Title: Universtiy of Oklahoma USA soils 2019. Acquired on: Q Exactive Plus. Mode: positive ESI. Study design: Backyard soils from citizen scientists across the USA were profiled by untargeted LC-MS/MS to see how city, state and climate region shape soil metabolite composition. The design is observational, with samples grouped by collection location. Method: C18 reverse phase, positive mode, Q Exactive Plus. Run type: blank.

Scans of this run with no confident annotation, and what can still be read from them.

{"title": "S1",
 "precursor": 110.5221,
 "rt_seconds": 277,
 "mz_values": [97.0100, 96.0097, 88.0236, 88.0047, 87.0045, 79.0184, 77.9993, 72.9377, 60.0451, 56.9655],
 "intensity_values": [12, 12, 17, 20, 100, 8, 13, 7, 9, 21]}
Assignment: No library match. Formula: undetermined.

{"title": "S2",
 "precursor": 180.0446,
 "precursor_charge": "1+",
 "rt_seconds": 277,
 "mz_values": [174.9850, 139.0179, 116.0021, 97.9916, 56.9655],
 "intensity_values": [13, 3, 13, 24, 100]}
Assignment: Likely calcium adduct ion: CaC6H10N3O+. (p = 0.59)

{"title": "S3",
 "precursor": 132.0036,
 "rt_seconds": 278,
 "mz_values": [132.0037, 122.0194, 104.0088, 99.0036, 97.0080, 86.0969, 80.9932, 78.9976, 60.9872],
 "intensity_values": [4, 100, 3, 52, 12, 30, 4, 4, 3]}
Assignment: Likely magnesium adduct ion: MgC4H5O2Na+. (p = 0.94)

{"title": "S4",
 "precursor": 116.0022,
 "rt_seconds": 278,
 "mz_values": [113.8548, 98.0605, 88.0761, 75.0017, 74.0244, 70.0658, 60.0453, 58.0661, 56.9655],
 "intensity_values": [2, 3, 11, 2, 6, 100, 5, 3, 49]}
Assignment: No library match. Formula: undetermined.

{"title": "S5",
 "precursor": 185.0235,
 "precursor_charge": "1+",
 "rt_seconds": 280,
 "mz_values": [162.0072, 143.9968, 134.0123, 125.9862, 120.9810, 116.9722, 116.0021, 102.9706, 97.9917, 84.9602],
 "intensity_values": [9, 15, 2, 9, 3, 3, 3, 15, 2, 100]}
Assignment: Likely calcium adduct ion: CaC5H9N2O3+. (p = 0.93)

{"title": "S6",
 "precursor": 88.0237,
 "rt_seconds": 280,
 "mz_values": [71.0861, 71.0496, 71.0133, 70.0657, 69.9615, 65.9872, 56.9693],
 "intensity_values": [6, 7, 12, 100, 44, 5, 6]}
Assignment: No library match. Formula: undetermined.

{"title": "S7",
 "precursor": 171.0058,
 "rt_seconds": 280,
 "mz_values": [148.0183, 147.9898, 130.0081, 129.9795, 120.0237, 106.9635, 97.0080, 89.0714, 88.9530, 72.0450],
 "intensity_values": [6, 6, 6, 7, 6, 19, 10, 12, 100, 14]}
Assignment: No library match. Formula: undetermined.

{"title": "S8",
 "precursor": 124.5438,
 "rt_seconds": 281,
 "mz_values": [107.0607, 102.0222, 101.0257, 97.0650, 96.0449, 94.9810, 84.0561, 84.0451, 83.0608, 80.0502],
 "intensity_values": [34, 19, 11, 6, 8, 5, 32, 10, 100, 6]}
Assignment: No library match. Formula: undetermined.

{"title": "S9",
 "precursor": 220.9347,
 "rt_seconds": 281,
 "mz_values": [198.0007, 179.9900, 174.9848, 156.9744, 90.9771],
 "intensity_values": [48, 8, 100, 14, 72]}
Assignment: Likely inorganic or metal-containing ion. (p = 0.80)

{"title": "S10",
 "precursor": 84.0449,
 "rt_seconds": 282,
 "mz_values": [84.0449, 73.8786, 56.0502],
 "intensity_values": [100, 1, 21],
 "assignment": ["precursor", "", "C3H6N+ (CO lost)"]}
Assignment: Likely formula C4H5NO ([M+H]+, ion C4H6NO+). A better scan would help confirm this. (p = 0.77).
Possible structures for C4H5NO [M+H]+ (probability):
3-methylideneazetidin-2-one, C=C1CNC1=O: 7%
2,3-dihydroazete-4-carbaldehyde, O=CC1=NCC1: 3%
other: 90%

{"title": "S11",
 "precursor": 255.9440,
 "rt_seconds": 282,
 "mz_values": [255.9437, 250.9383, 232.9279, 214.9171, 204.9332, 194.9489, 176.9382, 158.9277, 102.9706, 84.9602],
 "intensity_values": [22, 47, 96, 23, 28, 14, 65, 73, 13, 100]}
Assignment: Likely inorganic or metal-containing ion. (p = 0.80)

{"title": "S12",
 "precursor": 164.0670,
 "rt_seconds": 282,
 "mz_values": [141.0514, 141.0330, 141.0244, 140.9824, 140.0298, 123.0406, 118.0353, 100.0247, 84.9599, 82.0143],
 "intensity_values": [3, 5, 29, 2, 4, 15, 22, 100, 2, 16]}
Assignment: Likely magnesium adduct ion: MgC6H10N3O+. (p = 0.56)

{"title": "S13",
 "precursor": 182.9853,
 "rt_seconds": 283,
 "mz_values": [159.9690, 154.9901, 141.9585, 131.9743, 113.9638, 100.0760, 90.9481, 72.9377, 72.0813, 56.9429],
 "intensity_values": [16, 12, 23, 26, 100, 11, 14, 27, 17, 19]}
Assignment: Likely inorganic or metal-containing ion. (p = 0.80)

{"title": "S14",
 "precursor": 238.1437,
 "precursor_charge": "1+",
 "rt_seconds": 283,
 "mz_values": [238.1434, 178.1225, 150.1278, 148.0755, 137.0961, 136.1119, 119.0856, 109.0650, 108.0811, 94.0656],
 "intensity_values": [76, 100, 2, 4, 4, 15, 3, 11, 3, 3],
 "assignment": ["precursor", "C11H16NO+ (C2H4O2 lost)", "", "C9H10NO+ (C4H10O2 lost)", "C9H13O+", "C9H14N+", "", "C7H9O+", "", ""]}
Assignment: Likely formula C13H19NO3 ([M+H]+, ion C13H20NO3+). Class: Azoles. (p = 0.88)

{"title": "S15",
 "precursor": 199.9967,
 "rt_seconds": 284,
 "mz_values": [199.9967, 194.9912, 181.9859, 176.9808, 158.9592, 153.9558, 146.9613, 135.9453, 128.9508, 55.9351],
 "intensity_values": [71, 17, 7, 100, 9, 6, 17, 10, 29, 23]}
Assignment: Likely inorganic or metal-containing ion. (p = 0.80)

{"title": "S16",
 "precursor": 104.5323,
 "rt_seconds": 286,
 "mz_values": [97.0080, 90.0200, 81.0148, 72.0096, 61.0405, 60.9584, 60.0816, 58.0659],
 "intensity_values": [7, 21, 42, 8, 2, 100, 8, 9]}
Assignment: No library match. Formula: undetermined.

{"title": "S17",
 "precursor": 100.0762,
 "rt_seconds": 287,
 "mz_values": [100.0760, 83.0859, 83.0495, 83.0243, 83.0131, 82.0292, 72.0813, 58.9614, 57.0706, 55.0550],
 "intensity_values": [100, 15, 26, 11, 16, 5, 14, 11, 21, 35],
 "assignment": ["precursor", "", "C5H7O+ (NH3 lost)", "", "", "", "C4H10N+ (CO lost)", "", "C4H9+ (HNCO lost)", "C4H7+ (CH3NO lost)"]}
Assignment: Likely formula C5H9NO ([M+H]+, ion C5H10NO+). (p = 0.72)

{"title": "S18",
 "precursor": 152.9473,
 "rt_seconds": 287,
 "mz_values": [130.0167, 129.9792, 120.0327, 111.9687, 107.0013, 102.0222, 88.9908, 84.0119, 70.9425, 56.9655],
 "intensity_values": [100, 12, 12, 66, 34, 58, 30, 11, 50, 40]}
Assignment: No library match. Formula: undetermined.

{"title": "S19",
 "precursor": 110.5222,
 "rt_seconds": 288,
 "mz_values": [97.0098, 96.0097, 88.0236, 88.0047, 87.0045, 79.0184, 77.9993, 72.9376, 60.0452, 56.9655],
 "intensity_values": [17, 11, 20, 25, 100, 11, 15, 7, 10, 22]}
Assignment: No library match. Formula: undetermined.

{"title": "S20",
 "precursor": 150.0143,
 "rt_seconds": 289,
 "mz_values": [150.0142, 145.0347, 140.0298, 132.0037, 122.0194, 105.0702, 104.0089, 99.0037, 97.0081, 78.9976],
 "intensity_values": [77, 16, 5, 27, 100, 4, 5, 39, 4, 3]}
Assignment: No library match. Formula: undetermined. Losses from the precursor: H2O to 132.0037, CO to 122.0194.

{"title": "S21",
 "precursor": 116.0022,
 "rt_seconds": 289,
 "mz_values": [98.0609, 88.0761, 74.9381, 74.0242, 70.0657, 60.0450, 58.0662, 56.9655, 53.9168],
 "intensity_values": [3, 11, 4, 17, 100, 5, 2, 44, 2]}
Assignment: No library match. Formula: undetermined.

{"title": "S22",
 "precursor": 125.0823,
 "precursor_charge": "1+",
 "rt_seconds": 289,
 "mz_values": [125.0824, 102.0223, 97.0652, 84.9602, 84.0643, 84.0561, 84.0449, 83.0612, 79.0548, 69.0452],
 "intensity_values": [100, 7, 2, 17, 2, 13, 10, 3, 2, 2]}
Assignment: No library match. Formula: undetermined. Small ions: 84.0449 C4H6NO+, 83.0612 C4H7N2+, 79.0548 C6H7+, 69.0452 C3H5N2+. Possible markers: 84.0449 (glutamate or glutamine fragment).

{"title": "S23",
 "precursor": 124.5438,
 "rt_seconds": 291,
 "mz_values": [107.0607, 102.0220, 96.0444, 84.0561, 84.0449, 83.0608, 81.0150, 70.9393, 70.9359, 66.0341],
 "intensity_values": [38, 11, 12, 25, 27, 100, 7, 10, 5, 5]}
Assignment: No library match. Formula: undetermined.

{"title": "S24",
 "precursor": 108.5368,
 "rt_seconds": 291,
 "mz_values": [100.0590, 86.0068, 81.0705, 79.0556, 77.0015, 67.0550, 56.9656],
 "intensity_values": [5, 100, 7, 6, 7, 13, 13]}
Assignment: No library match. Formula: undetermined.

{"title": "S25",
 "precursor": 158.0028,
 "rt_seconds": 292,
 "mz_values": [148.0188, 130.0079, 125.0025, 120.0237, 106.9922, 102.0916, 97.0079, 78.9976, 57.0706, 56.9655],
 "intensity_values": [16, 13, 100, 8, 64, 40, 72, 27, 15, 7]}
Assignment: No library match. Formula: undetermined. Losses from the precursor: CO to 130.0079.

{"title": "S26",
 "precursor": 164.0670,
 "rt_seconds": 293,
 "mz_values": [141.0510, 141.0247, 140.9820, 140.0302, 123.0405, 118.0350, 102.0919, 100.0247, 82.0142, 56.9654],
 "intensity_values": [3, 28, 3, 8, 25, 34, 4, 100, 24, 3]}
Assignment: Likely magnesium adduct ion: MgC6H10N3O+. (p = 0.56)

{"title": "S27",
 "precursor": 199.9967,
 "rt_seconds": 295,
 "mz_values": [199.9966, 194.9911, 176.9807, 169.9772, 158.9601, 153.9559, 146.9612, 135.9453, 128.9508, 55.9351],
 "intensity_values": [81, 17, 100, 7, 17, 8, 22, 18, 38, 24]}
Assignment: Likely inorganic or metal-containing ion. (p = 0.80)

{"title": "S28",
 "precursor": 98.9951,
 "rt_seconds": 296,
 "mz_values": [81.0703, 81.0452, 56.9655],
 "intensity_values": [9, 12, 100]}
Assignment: Likely inorganic or metal-containing ion. A better scan would help confirm this. (p = 0.76)

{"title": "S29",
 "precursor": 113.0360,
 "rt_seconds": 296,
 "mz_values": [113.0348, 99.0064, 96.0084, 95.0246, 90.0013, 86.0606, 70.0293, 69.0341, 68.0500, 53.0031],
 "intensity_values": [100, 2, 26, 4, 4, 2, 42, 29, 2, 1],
 "assignment": ["precursor", "", "C4H2NO2+ (NH3 lost)", "C4H3N2O+ (H2O lost)", "", "", "C3H4NO+ (HNCO lost)", "", "", ""]}
Assignment: [M+H]+ of C4H4N2O2; best candidate, uncertain: Uracil, O=c1cc[nH]c(=O)[nH]1. (p = 0.52).
Possible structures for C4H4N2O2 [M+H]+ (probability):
Uracil, O=c1cc[nH]c(=O)[nH]1: 52%
other: 48%

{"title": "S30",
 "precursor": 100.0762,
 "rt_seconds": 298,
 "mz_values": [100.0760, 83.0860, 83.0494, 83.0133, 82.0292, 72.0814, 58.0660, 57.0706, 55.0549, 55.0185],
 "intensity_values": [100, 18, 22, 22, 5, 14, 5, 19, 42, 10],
 "assignment": ["precursor", "", "C5H7O+ (NH3 lost)", "", "", "C4H10N+ (CO lost)", "C3H8N+ (C2H2O lost)", "C4H9+ (HNCO lost)", "C4H7+ (CH3NO lost)", "C3H3O+ (C2H7N lost)"]}
Assignment: Likely formula C5H9NO ([M+H]+, ion C5H10NO+). (p = 0.72)

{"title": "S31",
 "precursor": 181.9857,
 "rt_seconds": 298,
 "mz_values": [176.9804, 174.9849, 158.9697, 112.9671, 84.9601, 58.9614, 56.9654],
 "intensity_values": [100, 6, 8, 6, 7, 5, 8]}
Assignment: Likely inorganic or metal-containing ion. (p = 0.80)

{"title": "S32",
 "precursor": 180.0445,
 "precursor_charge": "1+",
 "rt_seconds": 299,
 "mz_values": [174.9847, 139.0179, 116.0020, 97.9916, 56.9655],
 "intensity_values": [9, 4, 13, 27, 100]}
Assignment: Likely calcium adduct ion: CaC6H10N3O+. (p = 0.90)

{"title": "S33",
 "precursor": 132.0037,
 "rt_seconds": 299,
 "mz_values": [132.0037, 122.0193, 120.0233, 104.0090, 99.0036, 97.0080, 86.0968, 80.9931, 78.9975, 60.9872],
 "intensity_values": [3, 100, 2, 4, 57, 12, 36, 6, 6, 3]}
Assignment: Likely magnesium adduct ion: MgC4H5O2Na+. (p = 0.94)

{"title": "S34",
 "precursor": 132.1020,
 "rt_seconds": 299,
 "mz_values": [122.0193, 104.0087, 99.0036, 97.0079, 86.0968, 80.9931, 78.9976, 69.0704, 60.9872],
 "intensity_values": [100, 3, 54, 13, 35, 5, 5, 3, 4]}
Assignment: Composition C6H14NO2+; not identified further. Much of the strong signal is not assigned to this ion.
